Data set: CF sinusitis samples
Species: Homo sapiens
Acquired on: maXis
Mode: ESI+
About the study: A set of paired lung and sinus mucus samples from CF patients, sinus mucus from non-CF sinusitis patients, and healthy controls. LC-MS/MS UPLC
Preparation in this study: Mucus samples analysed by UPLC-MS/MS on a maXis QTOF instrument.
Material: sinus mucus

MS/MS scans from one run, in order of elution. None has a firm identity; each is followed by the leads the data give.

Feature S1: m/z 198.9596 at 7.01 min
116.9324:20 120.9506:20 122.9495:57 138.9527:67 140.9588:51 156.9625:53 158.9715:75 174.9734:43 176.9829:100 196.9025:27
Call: Likely inorganic or metal-containing ion.

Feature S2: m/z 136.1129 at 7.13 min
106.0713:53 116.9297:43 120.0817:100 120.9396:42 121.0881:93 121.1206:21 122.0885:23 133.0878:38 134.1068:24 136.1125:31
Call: Ion formula C9H14N+; adduct and structure open.

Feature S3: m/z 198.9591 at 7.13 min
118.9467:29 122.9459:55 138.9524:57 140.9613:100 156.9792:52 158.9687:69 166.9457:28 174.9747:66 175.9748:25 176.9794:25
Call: Likely inorganic or metal-containing ion.

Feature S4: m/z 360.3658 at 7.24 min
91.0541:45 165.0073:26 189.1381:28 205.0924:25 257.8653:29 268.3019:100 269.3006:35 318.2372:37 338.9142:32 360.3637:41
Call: [M]+ of C25H46N; a weak lead is Cetalkonium, CCCCCCCCCCCCCCCC[N+](C)(C)Cc1ccccc1 or something close to it. Some main peaks are unassigned, so the spectrum may be mixed.

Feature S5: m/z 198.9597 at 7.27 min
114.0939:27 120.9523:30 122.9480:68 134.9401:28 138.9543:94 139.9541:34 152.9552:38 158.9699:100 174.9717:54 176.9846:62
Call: Likely inorganic or metal-containing ion.

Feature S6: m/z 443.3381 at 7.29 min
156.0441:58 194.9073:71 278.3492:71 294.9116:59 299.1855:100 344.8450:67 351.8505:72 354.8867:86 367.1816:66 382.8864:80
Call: No formula scored well. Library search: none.

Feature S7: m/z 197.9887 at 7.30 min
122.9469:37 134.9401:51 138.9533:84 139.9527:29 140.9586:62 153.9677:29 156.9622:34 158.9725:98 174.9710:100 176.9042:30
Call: Likely inorganic or metal-containing ion.

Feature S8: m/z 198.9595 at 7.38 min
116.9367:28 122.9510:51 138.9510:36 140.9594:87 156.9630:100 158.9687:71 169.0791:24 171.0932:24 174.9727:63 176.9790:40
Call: Likely inorganic or metal-containing ion.

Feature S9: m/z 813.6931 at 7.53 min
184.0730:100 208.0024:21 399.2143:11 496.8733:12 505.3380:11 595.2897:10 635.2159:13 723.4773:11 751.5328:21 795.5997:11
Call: Ion formula probably C47H94N2O6P+. A better scan would help confirm this.

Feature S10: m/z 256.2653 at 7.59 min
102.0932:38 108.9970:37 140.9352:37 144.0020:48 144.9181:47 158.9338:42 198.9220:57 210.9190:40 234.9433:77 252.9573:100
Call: Ion formula probably C16H34NO+. A better scan would help confirm this. Some main peaks are unassigned, so the spectrum may be mixed.

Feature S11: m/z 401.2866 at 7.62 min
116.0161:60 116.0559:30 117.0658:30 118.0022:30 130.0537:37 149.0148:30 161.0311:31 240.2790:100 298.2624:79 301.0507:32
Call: No formula scored well. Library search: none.

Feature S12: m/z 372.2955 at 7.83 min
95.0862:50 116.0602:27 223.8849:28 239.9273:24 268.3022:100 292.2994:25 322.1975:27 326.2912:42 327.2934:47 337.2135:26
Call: No formula scored well. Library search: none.

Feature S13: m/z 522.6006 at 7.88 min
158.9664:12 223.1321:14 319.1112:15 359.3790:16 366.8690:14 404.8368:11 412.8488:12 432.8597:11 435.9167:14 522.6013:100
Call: Ion formula probably C36H76N+. Some main peaks are unassigned, so the spectrum may be mixed.

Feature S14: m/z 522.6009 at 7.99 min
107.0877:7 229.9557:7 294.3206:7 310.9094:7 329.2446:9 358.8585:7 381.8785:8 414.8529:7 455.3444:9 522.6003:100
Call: Ion formula probably C36H76N+. A better scan would help confirm this.

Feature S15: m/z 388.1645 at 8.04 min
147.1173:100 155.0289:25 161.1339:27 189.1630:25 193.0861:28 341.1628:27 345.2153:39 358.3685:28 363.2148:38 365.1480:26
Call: No formula scored well. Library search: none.

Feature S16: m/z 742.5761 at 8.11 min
184.0753:100[C5H15NO4P+] 537.5169:12 562.8701:12 564.7887:11 599.5071:12 636.7266:12 675.4185:11 683.4977:11 684.4974:11[C36H72NNaO7P+ loss of C4H10] 742.5753:32[precursor]
Call: Ion formula C40H82NNaO7P+; adduct and structure open. Likely class: Glycerophospholipids. Another ion of the same compound would help confirm this.

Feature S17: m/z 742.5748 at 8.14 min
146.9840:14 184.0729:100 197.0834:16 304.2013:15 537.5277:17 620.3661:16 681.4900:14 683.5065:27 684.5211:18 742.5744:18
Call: Ion formula probably C40H82NNaO7P+. Another ion of the same compound would help confirm this.

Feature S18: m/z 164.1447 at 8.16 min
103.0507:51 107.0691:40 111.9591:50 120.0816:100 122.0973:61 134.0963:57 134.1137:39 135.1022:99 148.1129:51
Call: Likely formula C11H17N ([M+H]+, ion C11H18N+). Some main peaks are unassigned, so the spectrum may be mixed.

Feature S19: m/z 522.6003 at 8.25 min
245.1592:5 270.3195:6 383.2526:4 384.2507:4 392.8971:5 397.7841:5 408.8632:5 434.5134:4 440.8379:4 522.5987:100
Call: Ion formula probably C36H76N+. A better scan would help confirm this.

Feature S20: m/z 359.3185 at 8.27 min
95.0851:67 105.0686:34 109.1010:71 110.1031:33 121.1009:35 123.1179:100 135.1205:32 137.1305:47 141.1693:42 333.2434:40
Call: Ion formula C21H43O4+; adduct and structure open. Some main peaks are unassigned, so the spectrum may be mixed.

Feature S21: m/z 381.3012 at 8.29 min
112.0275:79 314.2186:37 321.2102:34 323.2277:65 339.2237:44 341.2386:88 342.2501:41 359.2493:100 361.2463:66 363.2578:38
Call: Ion formula C21H42NaO4+; adduct and structure open. Another ion of the same compound would help confirm this. Some main peaks are unassigned, so the spectrum may be mixed.

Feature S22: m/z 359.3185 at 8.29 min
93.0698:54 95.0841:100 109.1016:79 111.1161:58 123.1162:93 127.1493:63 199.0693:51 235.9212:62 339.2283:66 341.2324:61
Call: Ion formula probably C21H43O4+. Some main peaks are unassigned, so the spectrum may be mixed.

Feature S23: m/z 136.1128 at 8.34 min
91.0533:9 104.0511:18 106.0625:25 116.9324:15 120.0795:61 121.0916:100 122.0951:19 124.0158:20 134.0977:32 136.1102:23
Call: Ion formula C9H14N+; adduct and structure open. A better scan would help confirm this. Some main peaks are unassigned, so the spectrum may be mixed.

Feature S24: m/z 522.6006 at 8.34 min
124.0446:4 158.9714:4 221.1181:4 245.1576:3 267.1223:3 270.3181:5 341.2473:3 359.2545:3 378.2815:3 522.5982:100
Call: Ion formula probably C36H76N+.

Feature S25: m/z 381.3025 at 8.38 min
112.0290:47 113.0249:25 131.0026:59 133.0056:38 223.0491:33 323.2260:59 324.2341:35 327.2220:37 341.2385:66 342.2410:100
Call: Ion formula probably C21H42NaO4+. Another ion of the same compound would help confirm this. Some main peaks are unassigned, so the spectrum may be mixed.

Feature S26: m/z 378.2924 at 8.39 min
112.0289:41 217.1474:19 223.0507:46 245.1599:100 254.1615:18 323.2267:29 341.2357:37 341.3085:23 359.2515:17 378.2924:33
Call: No formula scored well. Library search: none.

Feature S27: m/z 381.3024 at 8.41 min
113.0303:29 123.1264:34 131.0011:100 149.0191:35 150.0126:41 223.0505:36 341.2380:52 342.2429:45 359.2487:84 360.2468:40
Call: Ion formula probably C21H42NaO4+. Another ion of the same compound would help confirm this. Some main peaks are unassigned, so the spectrum may be mixed.

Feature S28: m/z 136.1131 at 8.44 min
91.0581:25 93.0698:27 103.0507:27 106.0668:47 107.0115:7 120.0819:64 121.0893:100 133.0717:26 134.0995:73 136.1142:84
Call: Ion formula C9H14N+; adduct and structure open. A better scan would help confirm this.

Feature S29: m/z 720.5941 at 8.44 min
158.9667:8 184.0739:100[C5H15NO4P+] 185.0823:6[C9H13O4+] 226.9528:5 577.5248:10[C37H69O4+] 720.5867:11[precursor]
Call: Likely the lipid PC O-32:0 (C40H82NO7P, [M+H]+).

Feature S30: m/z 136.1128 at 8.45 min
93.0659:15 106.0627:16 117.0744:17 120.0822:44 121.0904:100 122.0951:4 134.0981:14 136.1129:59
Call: Ion formula C9H14N+; adduct and structure open. A better scan would help confirm this. Some main peaks are unassigned, so the spectrum may be mixed.

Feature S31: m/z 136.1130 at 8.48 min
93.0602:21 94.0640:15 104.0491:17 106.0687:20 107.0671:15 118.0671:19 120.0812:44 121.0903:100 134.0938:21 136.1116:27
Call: Ion formula C9H14N+; adduct and structure open. A better scan would help confirm this. Some main peaks are unassigned, so the spectrum may be mixed.

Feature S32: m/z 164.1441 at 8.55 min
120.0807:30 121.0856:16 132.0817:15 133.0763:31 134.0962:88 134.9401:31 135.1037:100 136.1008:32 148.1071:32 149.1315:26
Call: Ion formula C11H18N+; adduct and structure open. A better scan would help confirm this.

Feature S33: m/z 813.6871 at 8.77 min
98.9862:6 120.9673:7 184.0747:100[C5H15NO4P+] 185.0775:9 207.9979:18 628.5493:7[C37H75NO4P+] 742.5787:8 810.5339:7 810.5964:8 811.6364:7
Call: Likely the lipid SM 42:2;O2 (C47H93N2O6P, [M+H]+).

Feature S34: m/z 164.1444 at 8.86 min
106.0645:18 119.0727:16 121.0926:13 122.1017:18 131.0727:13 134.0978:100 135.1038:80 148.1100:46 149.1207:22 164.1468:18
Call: Ion formula C11H18N+; adduct and structure open. A better scan would help confirm this.
